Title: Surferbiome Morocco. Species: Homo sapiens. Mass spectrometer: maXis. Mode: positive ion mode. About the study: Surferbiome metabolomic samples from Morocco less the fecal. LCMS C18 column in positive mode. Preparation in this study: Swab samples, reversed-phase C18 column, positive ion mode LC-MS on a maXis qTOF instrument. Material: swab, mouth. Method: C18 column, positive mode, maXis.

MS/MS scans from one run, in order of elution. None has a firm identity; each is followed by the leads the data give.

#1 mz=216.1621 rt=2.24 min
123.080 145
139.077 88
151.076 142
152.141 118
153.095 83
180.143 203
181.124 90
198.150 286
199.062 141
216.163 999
Neutral losses: H2O + NH3 to 181.124, 2 H2O to 180.143. Tentative composition C11H22NO3+.

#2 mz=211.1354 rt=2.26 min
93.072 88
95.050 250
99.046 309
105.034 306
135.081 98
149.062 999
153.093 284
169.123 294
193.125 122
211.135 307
Neutral losses: H2O to 193.125. Ion C12H19O3+, likely [M+H]+ of C12H18O3; structure open. Confidence 0.80.
Candidates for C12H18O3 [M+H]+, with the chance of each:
0.10 CC(=O)C=CC1C2(C)CC(O)CC1(C)O2
0.90 something else

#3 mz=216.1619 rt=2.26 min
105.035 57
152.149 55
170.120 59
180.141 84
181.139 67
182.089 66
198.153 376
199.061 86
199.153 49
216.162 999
Neutral losses: H2O to 198.153, 2 H2O to 180.141, C2H6O to 170.120. Tentative composition C11H22NO3+. Confidence 0.78.

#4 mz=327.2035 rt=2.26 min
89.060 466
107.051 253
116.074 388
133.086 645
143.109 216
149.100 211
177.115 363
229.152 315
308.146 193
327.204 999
Tentatively heptaethylene glycol, OCCOCCOCCOCCOCCOCCOCCO (C14H30O8, [M+H]+).

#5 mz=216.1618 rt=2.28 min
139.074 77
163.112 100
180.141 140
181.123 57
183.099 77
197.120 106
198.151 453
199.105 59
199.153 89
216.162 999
Neutral losses: H2O to 198.151, H2O + NH3 to 181.123, 2 H2O to 180.141. Tentative composition C11H22NO3+.

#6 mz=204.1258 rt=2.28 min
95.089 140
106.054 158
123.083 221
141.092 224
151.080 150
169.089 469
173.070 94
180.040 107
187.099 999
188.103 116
Neutral losses: NH3 to 187.099, H2O + NH3 to 169.089. Tentative composition C9H18NO4+. Confidence 0.54.

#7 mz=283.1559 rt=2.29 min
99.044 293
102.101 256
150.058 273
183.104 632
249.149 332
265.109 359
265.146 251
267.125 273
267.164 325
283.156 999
Neutral losses: H2O to 265.146. Tentative composition C15H23O5+.

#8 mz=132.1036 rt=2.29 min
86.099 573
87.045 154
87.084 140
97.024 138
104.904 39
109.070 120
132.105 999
Neutral losses: C2H7N to 87.045, CH2O2 to 86.099. By mass alone: 87.045 C4H7O2+, 86.099 C5H12N+. Tentative formulas, best first: C6H14NO2+, score 0.38. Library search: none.

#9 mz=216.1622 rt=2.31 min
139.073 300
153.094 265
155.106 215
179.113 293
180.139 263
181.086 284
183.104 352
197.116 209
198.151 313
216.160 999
Neutral losses: H2O to 198.151. Tentative composition C11H22NO3+. Some main peaks are unassigned, so the spectrum may be mixed.

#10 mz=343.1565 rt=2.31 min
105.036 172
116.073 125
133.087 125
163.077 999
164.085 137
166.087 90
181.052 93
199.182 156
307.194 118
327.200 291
[M+H]+ of C20H22O5; probably Di(propylene glycol) dibenzoate, CC(COCC(C)OC(=O)c1ccccc1)OC(=O)c1ccccc1 or a near isomer. Confidence 0.74.
Candidates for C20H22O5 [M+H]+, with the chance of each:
0.43 Di(propylene glycol) dibenzoate, CC(COCC(C)OC(=O)c1ccccc1)OC(=O)c1ccccc1
0.07 3-(3-benzoyloxypropoxy)propyl benzoate, O=C(OCCCOCCCOC(=O)c1ccccc1)c1ccccc1
0.04 2-(2-benzoyloxypropoxy)propyl benzoate, CC(COC(=O)c1ccccc1)OCC(C)OC(=O)c1ccccc1
0.46 something else

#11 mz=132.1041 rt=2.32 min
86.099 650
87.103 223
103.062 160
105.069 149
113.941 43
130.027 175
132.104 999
Neutral losses: CH2O2 to 86.099. Tentative composition C6H14NO2+.

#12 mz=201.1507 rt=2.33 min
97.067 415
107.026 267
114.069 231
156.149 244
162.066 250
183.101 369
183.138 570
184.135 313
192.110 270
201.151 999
Tentative composition C11H21O3+. This scan alone may not settle the call. Some main peaks are unassigned, so the spectrum may be mixed.

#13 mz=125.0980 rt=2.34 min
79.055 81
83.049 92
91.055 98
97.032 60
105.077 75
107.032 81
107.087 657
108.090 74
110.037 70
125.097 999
Neutral losses: H2O to 107.087. Tentative composition C8H13O+. Confidence 0.89.

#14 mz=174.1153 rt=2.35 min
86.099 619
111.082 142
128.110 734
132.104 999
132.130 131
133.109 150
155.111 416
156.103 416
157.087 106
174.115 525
Neutral losses: C2H2O to 132.104, CH2O2 to 128.110. Ion C8H16NO3+, likely [M+H]+ of C8H15NO3; structure open. Class: Carboxylic acids and derivatives. Confidence 0.90.
Candidates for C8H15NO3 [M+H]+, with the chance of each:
0.09 N-acetyl-l-leucine, CC(=O)NC(CC(C)C)C(=O)O
0.03 N-acetyl-d-norleucine, CCCCC(NC(C)=O)C(=O)O
0.03 N-Acetyl-allo-isoleucine, CCC(C)C(NC(C)=O)C(=O)O
0.85 something else

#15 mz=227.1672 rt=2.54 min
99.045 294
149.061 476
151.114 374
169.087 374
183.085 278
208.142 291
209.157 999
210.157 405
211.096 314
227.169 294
Neutral losses: H2O to 209.157. Formula: undetermined. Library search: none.

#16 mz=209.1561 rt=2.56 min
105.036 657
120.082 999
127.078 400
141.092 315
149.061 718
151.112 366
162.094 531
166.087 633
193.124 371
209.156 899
Neutral losses: C5H8 to 141.092. Formula: undetermined. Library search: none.

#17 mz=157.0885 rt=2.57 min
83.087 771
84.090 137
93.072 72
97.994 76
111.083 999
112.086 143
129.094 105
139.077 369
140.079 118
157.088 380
Neutral losses: CO to 129.094, CH2O2 to 111.083, C2H2O3 to 83.087. Ion formula C8H13O3+; adduct and structure open. This scan alone may not settle the call.

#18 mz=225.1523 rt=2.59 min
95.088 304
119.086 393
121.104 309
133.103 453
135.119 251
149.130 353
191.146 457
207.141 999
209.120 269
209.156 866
Neutral losses: H2O to 207.141. By mass alone: 135.119 C10H15+, 133.103 C10H13+, 95.088 C7H11+. Tentative formulas, best first: C13H21O3+, score 0.63. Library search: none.

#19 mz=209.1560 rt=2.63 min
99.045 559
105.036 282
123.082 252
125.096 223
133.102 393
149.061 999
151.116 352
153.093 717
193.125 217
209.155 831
Neutral losses: C4H8 to 153.093. Tentative composition C13H21O2+.

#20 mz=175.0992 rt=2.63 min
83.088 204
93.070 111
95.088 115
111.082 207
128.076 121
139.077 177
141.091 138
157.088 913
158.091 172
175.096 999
Neutral losses: H2O to 157.088, 2 H2O to 139.077, CH2O2 + H2O to 111.082. Ion C8H15O4+, likely [M+H]+ of C8H14O4; structure open. Confidence 0.81.

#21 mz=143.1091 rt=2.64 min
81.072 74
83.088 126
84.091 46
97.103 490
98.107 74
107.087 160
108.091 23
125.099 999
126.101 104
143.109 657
Neutral losses: H2O to 125.099, 2 H2O to 107.087, CH2O2 to 97.103, C2H4O2 to 83.088. Ion C8H15O2+, likely [M+H]+ of C8H14O2; structure open. Class: Lactones. This scan alone may not settle the call. Confidence 0.92.
Candidates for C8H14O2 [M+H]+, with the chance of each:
0.34 CCCC1CCCC(=O)O1
0.11 gamma-Octanolactone, CCCCC1CCC(=O)O1
0.55 something else

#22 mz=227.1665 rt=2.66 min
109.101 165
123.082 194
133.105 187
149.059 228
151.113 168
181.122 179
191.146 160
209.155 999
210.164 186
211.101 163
Neutral losses: H2O to 209.155, 2 H2O to 191.146. Tentative composition C13H23O3+. Confidence 0.90.

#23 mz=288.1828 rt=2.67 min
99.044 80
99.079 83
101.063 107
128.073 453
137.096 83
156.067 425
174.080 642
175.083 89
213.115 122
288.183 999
Tentative composition C14H26NO5+. This scan alone may not settle the call.

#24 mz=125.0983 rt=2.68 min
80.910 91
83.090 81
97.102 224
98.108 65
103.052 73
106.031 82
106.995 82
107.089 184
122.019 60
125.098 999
Neutral losses: H2O to 107.089, CO to 97.102. Ion formula C8H13O+; adduct and structure open. This scan alone may not settle the call.

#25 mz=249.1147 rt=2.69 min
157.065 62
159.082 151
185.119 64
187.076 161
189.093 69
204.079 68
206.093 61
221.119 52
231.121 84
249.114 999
Neutral losses: CO to 221.119, C2H4O2 to 189.093. Tentative composition C14H17O4+. Confidence 0.77.

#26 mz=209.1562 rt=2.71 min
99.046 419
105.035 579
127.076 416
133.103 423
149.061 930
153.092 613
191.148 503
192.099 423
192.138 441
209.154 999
Tentative composition C13H21O2+.

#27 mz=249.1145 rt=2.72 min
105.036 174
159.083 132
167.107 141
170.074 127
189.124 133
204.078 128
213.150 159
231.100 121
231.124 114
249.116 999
Tentative composition C14H17O4+.

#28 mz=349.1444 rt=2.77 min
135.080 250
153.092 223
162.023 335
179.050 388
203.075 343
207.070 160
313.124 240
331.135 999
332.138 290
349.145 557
Neutral losses: H2O to 331.135, 2 H2O to 313.124. Tentative formulas, best first: C14H25N2O6S+, score 0.22. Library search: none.

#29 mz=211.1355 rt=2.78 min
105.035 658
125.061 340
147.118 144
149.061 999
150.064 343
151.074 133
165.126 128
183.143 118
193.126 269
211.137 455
Neutral losses: H2O to 193.126, CH2O2 + H2O to 147.118. Tentative composition C12H19O3+. Confidence 0.81.

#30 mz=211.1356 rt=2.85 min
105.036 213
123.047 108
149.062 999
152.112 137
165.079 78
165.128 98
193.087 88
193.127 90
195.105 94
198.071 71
Ion formula C12H19O3+; adduct and structure open. This scan alone may not settle the call. Confidence 0.95.
